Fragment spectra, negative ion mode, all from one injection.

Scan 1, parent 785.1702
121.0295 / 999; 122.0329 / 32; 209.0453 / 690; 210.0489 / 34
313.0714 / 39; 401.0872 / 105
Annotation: Tentatively O=C(O)c1ccc(C(=O)OCCOC(=O)c2ccc(C(=O)OCCOC(=O)c3ccc(C(=O)OCCOC(=O)c4ccc(C(=O)OCCO)cc4)cc3)cc2)cc1 (C40H34O17, [M-H]-). Confidence 0.67. Energy setting: 27.5.
Annotated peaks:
- 209.0453: C10H9O5-
- 121.0295: C7H5O2-
Ranked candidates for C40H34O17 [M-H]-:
- O=C(O)c1ccc(C(=O)OCCOC(=O)c2ccc(C(=O)OCCOC(=O)c3ccc(C(=O)OCCOC(=O)c4ccc(C(=O)OCCO)cc4)cc3)cc2)cc1 (67%)
- other (33%)

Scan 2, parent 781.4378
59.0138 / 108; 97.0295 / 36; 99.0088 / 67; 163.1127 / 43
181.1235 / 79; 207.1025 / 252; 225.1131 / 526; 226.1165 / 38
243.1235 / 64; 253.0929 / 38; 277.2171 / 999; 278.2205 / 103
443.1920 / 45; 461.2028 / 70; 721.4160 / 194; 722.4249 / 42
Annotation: Best ion formula, uncertain: C41H65O14-. Confidence 0.58. Energy setting: 27.5.
Annotated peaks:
- 721.4160: C39H61O12- loss of C2H4O2
- 461.2028: C21H33O11-
- 443.1920: C21H31O10-
- 277.2171: C18H29O2-
- 243.1235: C12H19O5-
- 225.1131: C12H17O4-
- 207.1025: C12H15O3-
- 181.1235: C11H17O2-
- 163.1127: C11H15O-
- 99.0088: C4H3O3-
- 59.0138: C2H3O2-

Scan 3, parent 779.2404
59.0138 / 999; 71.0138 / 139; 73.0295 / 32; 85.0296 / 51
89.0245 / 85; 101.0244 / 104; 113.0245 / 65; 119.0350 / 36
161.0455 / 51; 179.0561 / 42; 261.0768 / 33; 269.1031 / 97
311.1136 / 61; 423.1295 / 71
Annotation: Best ion formula, uncertain: C36H43O19-. Confidence 0.70. Energy setting: 27.5.
Annotated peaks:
- 423.1295: C20H23O10-
- 311.1136: C15H19O7-
- 269.1031: C13H17O6-
- 179.0561: C6H11O6-
- 161.0455: C6H9O5-
- 113.0245: C5H5O3-
- 101.0244: C4H5O3-
- 89.0245: C3H5O3-
- 85.0296: C4H5O2-
- 71.0138: C3H3O2-
- 59.0138: C2H3O2-

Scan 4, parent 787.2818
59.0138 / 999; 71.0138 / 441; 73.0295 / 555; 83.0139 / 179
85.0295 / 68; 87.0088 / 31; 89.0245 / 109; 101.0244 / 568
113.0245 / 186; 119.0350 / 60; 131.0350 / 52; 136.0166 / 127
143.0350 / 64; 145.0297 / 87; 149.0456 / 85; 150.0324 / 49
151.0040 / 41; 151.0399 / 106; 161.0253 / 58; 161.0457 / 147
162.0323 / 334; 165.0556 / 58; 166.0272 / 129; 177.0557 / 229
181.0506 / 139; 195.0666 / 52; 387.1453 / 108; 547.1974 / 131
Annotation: Best ion formula, uncertain: C39H47O17-. Confidence 0.77. Energy setting: 27.5.
Annotated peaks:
- 547.1974: C31H31O9-
- 387.1453: C21H23O7-
- 195.0666: C10H11O4-
- 181.0506: C9H9O4-
- 177.0557: C10H9O3-
- 166.0272: C8H6O4-•
- 165.0556: C9H9O3-
- 162.0323: C9H6O3-•
- 161.0457: C6H9O5-
- 161.0253: C9H5O3-
- 151.0399: C8H7O3-
- 149.0456: C5H9O5-
- 145.0297: C9H5O2-
- 143.0350: C6H7O4-
- 136.0166: C7H4O3-•
- 131.0350: C5H7O4-
- 119.0350: C4H7O4-
- 113.0245: C5H5O3-
- 101.0244: C4H5O3-
- 89.0245: C3H5O3-
- 85.0295: C4H5O2-
- 83.0139: C4H3O2-
- 73.0295: C3H5O2-
- 71.0138: C3H3O2-
- 59.0138: C2H3O2-

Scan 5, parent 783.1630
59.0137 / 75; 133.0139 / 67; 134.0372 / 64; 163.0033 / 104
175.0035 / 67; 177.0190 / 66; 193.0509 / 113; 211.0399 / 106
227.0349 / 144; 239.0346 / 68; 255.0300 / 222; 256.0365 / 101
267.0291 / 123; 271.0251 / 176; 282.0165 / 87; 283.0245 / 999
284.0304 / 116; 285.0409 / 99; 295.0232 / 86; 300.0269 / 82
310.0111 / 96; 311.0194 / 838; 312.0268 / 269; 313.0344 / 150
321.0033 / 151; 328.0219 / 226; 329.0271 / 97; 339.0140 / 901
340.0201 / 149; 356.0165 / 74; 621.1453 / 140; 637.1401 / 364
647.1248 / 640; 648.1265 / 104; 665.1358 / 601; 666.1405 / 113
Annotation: Best ion formula, uncertain: C33H35O22-. Confidence 0.83. Energy setting: 27.5.
Annotated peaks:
- 665.1358: C29H29O18- loss of C4H6O4
- 647.1248: C29H27O17- loss of C4H8O5
- 637.1401: C28H29O17- loss of C5H6O5
- 621.1453: C28H29O16- loss of C5H6O6
- 285.0409: C15H9O6-
- 227.0349: C13H7O4-
- 211.0399: C13H7O3-
- 193.0509: C10H9O4-
- 177.0190: C9H5O4-
- 133.0139: C4H5O5-
- 59.0137: C2H3O2-

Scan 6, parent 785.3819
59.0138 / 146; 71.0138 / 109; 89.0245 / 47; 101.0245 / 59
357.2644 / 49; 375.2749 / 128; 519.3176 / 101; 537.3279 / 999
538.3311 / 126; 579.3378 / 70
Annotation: Low-mass fragments fit 101.0245 C4H5O3-, 71.0138 C3H3O2-, 59.0138 C2H3O2-. Energy setting: 27.5.

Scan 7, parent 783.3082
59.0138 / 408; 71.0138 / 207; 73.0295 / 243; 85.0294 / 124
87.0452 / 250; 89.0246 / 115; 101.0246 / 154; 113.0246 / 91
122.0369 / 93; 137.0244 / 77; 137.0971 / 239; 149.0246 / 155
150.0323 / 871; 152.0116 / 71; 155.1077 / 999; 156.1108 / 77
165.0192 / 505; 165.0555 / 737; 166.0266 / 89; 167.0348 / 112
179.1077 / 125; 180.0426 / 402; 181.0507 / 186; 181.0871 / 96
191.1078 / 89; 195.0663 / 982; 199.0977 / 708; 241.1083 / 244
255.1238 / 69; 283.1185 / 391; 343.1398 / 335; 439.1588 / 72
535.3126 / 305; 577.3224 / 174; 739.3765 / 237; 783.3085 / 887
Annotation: Low-mass fragments fit 166.0266 C6H4N3O3-, 165.0192 C8H5O4-, 155.1077 C9H15O2-, 137.0971 C9H13O-, 113.0246 C5H5O3-, 101.0246 C4H5O3-, 89.0246 C3H5O3-, 87.0452 C4H7O2-, 85.0294 C4H5O2-, 73.0295 C3H5O2-, 71.0138 C3H3O2-, 59.0138 C2H3O2-. Energy setting: 27.5.

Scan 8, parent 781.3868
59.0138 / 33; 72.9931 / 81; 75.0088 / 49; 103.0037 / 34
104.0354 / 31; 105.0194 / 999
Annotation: Low-mass fragments fit 105.0194 C3H5O4-, 72.9931 C2HO3-. Energy setting: 27.5.

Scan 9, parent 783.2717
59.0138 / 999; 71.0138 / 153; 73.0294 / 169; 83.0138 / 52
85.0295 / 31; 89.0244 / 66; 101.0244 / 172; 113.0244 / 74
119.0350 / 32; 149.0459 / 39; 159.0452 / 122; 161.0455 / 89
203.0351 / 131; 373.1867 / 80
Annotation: Best ion formula, uncertain: C36H47O19-. Confidence 0.79. Energy setting: 27.5.
Annotated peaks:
- 373.1867: C18H29O8-
- 203.0351: C11H7O4-
- 161.0455: C6H9O5-
- 159.0452: C10H7O2-
- 113.0244: C5H5O3-
- 101.0244: C4H5O3-
- 89.0244: C3H5O3-
- 83.0138: C4H3O2-
- 73.0294: C3H5O2-
- 71.0138: C3H3O2-
- 59.0138: C2H3O2-

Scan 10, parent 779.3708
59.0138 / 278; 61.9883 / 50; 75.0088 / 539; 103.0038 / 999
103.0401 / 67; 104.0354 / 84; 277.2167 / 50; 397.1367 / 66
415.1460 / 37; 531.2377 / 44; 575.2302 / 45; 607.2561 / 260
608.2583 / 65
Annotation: Low-mass fragments fit 104.0354 C3H6NO3-, 103.0401 C4H7O3-, 103.0038 C3H3O4-, 75.0088 C2H3O3-, 59.0138 C2H3O2-. Energy setting: 27.5.

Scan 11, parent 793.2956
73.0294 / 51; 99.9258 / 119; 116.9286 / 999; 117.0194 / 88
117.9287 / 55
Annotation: Low-mass fragments fit 117.0194 C4H5O4-, 73.0294 C3H5O2-. Energy setting: 27.5.

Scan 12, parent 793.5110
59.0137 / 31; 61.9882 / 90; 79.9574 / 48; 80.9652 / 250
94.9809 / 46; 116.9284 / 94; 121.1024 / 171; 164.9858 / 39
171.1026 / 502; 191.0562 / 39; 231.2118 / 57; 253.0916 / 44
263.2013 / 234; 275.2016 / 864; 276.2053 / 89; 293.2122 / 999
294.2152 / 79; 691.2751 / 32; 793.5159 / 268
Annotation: Best ion formula, uncertain: C44H73O12-. Confidence 0.57. Energy setting: 27.5.
Annotated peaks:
- 793.5159: C44H73O12- precursor
- 293.2122: C18H29O3-
- 275.2016: C18H27O2-
- 263.2013: C17H27O2-
- 231.2118: C17H27-
- 171.1026: C9H15O3-
- 121.1024: C9H13-

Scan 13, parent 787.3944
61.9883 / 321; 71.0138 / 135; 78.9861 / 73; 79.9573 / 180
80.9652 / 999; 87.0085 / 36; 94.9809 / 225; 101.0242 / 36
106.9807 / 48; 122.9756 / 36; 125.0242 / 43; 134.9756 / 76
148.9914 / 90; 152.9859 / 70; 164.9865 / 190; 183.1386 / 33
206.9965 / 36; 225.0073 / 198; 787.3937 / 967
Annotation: Best ion formula, uncertain: C39H63O14S-. Confidence 0.58. Energy setting: 27.5.
Annotated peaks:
- 787.3937: C39H63O14S- precursor
- 225.0073: C6H9O7S-
- 164.9865: C4H5O5S-
- 152.9859: C3H5O5S-
- 148.9914: C4H5O4S-
- 134.9756: C3H3O4S-
- 125.0242: C6H5O3-
- 106.9807: C2H3O3S-
- 94.9809: CH3O3S-
- 80.9652: HO3S-
- 78.9861: CH3O2S-
- 71.0138: C3H3O2-

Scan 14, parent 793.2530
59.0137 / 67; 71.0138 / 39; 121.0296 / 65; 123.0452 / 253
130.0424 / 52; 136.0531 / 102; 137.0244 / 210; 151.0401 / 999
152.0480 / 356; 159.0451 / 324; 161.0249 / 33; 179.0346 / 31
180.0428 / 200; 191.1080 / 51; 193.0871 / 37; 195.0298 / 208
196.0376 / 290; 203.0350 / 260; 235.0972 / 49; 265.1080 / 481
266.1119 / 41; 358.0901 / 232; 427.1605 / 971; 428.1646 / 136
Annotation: Low-mass fragments fit 123.0452 C7H7O2-, 59.0137 C2H3O2-. Energy setting: 27.5.

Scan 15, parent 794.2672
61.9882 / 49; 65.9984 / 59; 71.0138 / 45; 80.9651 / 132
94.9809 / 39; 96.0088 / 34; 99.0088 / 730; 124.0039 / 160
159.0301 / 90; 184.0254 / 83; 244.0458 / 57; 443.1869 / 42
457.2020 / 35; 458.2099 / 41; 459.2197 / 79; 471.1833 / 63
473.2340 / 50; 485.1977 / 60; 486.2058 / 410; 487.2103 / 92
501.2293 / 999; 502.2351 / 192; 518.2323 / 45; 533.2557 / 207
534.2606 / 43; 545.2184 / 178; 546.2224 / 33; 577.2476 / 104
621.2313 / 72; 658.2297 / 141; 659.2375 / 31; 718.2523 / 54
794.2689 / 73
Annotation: Low-mass fragments fit 159.0301 C6H7O5-, 99.0088 C4H3O3-. Energy setting: 27.5.

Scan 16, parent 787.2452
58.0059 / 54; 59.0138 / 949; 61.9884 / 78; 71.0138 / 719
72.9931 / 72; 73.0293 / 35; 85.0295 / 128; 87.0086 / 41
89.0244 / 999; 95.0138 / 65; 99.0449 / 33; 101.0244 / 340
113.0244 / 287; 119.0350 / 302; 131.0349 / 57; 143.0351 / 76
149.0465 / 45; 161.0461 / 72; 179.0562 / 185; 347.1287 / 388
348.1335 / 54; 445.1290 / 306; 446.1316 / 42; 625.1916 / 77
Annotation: Best ion formula, uncertain: C38H43O18-. Confidence 0.67. Energy setting: 27.5.
Annotated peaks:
- 445.1290: C26H21O7-
- 347.1287: C22H19O4-
- 179.0562: C6H11O6-
- 161.0461: C6H9O5-
- 149.0465: C5H9O5-
- 143.0351: C6H7O4-
- 131.0349: C5H7O4-
- 119.0350: C4H7O4-
- 113.0244: C5H5O3-
- 101.0244: C4H5O3-
- 95.0138: C5H3O2-
- 89.0244: C3H5O3-
- 87.0086: C3H3O3-
- 85.0295: C4H5O2-
- 72.9931: C2HO3-
- 71.0138: C3H3O2-
- 59.0138: C2H3O2-

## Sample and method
Study organism: Ficus carica
Acquired on: Q Exactive
Project: Reference metabolome of Ficus carica, several tissues, redundant spectra removed
